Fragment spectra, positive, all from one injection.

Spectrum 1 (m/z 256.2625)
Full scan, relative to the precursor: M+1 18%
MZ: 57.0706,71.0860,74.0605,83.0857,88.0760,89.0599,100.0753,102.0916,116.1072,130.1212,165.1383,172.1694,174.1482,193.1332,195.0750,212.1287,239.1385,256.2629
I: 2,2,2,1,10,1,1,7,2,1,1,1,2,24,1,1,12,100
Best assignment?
[M+H]+ of C16H33NO; probably Palmitamide, CCCCCCCCCCCCCCCC(N)=O or a near isomer. It comes off at 3.8 min. Collision energy 35.

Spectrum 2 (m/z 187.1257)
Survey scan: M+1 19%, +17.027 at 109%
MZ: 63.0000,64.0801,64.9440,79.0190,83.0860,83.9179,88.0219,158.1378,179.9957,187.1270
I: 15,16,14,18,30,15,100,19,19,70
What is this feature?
Small ions: 83.0860 C6H11+. Tentative formulas, best first: C9H19N2S+ (score 0.25, explains 35%). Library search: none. It comes off at 10.2 min. Collision energy 35.

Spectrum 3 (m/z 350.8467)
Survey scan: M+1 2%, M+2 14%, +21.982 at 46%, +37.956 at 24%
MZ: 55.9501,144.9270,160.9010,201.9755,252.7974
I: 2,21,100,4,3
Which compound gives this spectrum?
Reads as inorganic or metal-containing ion. It comes off at 19.3 min. Collision energy 35.

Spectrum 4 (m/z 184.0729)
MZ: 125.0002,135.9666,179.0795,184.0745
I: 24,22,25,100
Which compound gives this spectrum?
Ion formula probably C5H15NO4P+. It comes off at 9.2 min. Collision energy 35.

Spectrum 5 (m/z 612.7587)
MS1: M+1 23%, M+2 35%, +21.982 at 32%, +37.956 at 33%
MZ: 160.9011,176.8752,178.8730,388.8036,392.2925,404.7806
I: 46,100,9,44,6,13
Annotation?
Reads as inorganic or metal-containing ion. It comes off at 17.4 min. Collision energy 35.

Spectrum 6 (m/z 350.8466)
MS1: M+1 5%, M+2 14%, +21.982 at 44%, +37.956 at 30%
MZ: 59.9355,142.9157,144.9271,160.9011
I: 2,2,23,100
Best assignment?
Reads as inorganic or metal-containing ion. It comes off at 18.1 min. Collision energy 35.

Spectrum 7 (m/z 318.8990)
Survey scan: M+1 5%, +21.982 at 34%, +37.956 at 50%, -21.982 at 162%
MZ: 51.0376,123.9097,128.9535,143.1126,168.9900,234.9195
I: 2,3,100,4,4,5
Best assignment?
Reads as inorganic or metal-containing ion. It comes off at 20.5 min. Collision energy 35.

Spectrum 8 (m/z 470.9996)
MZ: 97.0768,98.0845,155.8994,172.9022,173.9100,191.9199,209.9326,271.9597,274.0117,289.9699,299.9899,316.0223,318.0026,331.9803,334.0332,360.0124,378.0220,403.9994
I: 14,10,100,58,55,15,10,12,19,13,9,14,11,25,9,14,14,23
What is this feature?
Small ions: 97.0768 C5H9N2+. Formula: undetermined. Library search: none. It comes off at 9.6 min. Collision energy 35.

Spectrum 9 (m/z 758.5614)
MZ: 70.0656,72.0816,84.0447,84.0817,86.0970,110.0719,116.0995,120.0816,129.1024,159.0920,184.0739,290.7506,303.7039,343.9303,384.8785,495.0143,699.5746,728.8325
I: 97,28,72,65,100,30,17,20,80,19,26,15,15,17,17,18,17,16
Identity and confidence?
Small ions: 129.1024 C6H13N2O+, 120.0816 C8H10N+, 86.0970 C5H12N+, 84.0817 C5H10N+, 84.0447 C4H6NO+, 72.0816 C4H10N+, 70.0656 C4H8N+. Possible markers: 120.0816 (phenylalanine immonium), 84.0817 (lysine or pipecolate immonium), 84.0447 (glutamate or glutamine fragment). Formula: undetermined. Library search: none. It comes off at 8.6 min. Collision energy 35.

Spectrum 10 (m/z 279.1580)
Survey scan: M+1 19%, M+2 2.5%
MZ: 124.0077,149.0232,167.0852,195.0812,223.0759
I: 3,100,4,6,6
assignment: -,C8H5O3+,-,C14H11O+,-
Identity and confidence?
Ion C16H23O4+, likely [M+H]+ of C16H22O4; structure open. Class: Benzene and substituted derivatives. It comes off at 20.5 min. Collision energy 35.
Possible structures for C16H22O4 [M+H]+ (probability): Diisobutyl phthalate, CC(C)COC(=O)c1ccccc1C(=O)OCC(C)C, p=30%; Dibutyl phthalate, CCCCOC(=O)c1ccccc1C(=O)OCCCC, p=6%; MEHP, CCCCC(CC)COC(=O)c1ccccc1C(=O)O, p=4%; Octyl hydrogen phthalate, CCCCCCCCOC(=O)c1ccccc1C(=O)O, p=3%; something else, p=57%

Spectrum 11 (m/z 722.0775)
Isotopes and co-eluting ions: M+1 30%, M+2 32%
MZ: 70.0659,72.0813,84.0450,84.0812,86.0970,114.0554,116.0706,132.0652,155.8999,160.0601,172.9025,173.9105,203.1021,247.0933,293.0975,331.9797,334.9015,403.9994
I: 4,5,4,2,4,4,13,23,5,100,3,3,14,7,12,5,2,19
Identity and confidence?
Small ions: 132.0652 C5H10NO3+, 116.0706 C5H10NO2+. Formula: undetermined. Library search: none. It comes off at 9.7 min. Collision energy 35.

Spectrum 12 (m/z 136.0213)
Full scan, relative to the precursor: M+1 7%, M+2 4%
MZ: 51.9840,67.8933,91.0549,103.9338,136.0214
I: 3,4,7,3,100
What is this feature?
Ion formula probably C7H6NS+. It comes off at 17.8 min. Collision energy 35.

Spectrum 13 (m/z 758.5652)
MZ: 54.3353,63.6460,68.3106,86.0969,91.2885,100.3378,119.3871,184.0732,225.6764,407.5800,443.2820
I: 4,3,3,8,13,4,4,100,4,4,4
assignment: -,-,-,C5H12N+,-,-,-,C5H15NO4P+,-,-,-
Best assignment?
Ion C42H81NO8P+, likely [M+H]+ of C42H80NO8P; structure open. Class: Glycerophospholipids. It comes off at 5.2 min. Collision energy 35.

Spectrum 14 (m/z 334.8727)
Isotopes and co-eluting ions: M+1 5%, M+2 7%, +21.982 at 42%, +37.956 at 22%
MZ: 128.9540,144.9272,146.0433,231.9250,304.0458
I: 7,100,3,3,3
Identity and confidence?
Reads as inorganic or metal-containing ion. It comes off at 20.3 min. Collision energy 35.

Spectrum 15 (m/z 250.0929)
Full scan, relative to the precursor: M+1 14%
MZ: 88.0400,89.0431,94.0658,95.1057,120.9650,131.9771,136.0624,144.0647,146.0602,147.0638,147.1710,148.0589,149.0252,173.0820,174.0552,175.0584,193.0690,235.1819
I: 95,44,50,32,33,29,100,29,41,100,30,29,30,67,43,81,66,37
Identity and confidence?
Likely magnesium adduct ion: MgC8H19N2O3Cl+. It comes off at 2.6 min. Collision energy 35.

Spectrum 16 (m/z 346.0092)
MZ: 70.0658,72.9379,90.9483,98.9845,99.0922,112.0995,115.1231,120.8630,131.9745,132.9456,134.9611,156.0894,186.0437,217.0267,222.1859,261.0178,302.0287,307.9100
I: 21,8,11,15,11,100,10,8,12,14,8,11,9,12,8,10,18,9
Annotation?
Small ions: 115.1231 C6H15N2+, 99.0922 C5H11N2+, 70.0658 C4H8N+. Possible markers: 70.0658 (proline immonium). Formula: undetermined. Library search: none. It comes off at 9.8 min. Collision energy 35.

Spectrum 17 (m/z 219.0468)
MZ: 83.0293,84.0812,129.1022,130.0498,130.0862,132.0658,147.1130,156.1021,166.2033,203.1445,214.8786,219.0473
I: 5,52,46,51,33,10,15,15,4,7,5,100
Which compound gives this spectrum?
Formula: undetermined. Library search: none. The spectrum may be mixed. It comes off at 7.0 min. Collision energy 35.

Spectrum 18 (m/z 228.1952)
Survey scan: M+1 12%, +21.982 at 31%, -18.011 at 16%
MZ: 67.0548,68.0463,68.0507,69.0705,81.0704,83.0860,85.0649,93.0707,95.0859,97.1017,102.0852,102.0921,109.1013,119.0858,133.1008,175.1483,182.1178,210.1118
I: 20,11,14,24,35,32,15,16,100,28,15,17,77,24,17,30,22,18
assignment: C5H7+,-,-,C5H9+,C6H9+,C6H11+,C5H9O+,C7H9+,C7H11+,C7H13+,-,C5H12NO+,C8H13+,C9H11+,C10H13+,C13H19+,-,-
Annotation?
Ion C13H26NO2+, likely [M+H]+ of C13H25NO2; structure open. It comes off at 22.8 min. Collision energy 35.

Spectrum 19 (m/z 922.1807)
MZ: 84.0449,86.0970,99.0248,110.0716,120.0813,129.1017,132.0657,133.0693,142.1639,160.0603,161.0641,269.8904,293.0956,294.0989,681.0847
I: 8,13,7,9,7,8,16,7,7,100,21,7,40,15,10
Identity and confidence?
Small ions: 132.0657 C5H10NO3+, 120.0813 C8H10N+, 86.0970 C5H12N+, 84.0449 C4H6NO+. Formula: undetermined. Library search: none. It comes off at 9.8 min. Collision energy 35.

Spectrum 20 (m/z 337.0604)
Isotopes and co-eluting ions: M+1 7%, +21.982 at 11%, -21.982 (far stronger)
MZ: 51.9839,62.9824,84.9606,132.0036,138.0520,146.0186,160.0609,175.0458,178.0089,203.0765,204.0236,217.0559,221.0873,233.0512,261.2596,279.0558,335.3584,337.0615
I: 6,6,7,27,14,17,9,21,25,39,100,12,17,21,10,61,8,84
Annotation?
Formula: undetermined. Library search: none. It comes off at 11.2 min. Collision energy 35.

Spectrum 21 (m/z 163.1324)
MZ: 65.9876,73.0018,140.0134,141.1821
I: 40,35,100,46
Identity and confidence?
Ion formula probably C8H19O3+. Some main peaks are unassigned, so the spectrum may be mixed. The spectrum may be mixed. It comes off at 19.9 min. Collision energy 35.

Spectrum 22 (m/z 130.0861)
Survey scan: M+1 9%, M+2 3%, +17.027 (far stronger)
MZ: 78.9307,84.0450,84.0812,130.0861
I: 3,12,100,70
assignment: -,C4H6NO+,C5H10N+,precursor
Which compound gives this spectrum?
Ion C6H12NO2+, likely [M+H]+ of C6H11NO2; structure open. It comes off at 13.6 min. Collision energy 35.
Possible structures for C6H11NO2 [M+H]+ (probability): cycloleucine, NC1(C(=O)O)CCCC1, p=11%; something else, p=89%

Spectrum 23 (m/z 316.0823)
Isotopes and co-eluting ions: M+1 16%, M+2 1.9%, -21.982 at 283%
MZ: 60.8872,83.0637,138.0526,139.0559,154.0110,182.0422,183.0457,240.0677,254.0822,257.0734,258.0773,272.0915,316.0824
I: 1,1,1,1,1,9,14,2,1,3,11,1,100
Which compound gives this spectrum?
The ion is C10H16N2NaO8+. What was isolated is the M+1 isotope of that ion. It comes off at 11.1 min. Collision energy 35.

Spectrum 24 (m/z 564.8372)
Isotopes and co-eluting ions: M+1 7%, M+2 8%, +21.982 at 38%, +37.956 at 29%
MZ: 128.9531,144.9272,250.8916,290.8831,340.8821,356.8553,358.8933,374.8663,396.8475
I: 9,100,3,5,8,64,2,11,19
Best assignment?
Reads as inorganic or metal-containing ion. It comes off at 16.6 min. Collision energy 35.

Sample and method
Organism or sample type: Mus musculus
Instrument: Thermo Q Exactive Orbitrap
Run details: health: normal pregnancy (euglycemic); time: embryonic day 15; material: maternal serum; genotype: wild type dam; treatment: 13C-glucose infusion of dam for 3 hours; chromatography: HILIC; SeQuant ZIC-HILIC (150 x 2.1mm,5um)
Data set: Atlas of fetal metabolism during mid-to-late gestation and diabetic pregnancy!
